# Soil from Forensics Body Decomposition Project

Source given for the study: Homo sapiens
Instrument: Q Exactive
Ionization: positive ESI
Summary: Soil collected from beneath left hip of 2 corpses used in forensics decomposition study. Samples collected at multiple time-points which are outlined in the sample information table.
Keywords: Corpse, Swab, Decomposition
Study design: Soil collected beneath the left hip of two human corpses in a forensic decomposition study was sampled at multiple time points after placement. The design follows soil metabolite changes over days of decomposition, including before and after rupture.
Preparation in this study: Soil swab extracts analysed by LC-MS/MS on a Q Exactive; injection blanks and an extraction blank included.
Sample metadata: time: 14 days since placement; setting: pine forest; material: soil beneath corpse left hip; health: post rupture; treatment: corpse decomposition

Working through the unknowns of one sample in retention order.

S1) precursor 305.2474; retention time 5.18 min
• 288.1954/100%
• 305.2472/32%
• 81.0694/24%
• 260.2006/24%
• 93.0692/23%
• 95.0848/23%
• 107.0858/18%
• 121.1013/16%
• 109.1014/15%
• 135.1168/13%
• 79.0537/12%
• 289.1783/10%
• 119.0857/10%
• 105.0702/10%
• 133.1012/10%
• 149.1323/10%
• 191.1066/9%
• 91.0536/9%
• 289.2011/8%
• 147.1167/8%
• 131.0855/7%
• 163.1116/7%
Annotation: C20H33O2+; most likely C20H32O2 as [M+H]+. No structure assigned. (p = 0.84)

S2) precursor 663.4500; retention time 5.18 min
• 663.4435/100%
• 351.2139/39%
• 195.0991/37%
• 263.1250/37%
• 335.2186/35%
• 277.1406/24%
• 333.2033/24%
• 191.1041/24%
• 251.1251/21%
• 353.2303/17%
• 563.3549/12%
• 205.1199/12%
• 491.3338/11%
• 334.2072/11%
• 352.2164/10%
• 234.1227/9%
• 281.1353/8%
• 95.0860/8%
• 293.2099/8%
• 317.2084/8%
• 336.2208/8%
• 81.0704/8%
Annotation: Low-mass fragments fit 95.0860 C7H11+, 81.0704 C6H9+. Formula: undetermined. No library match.

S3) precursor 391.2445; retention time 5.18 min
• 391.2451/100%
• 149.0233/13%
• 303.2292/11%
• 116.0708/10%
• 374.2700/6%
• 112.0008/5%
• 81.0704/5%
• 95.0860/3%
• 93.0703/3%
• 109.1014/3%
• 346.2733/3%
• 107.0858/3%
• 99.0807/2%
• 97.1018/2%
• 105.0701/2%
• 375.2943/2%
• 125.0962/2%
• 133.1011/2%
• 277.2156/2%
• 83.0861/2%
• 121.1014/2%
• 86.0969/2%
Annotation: Low-mass fragments fit 116.0708 C5H10NO2+, 109.1014 C8H13+, 107.0858 C8H11+, 99.0807 C6H11O+, 97.1018 C7H13+, 95.0860 C7H11+, 93.0703 C7H9+, 81.0704 C6H9+. Formula: undetermined. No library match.
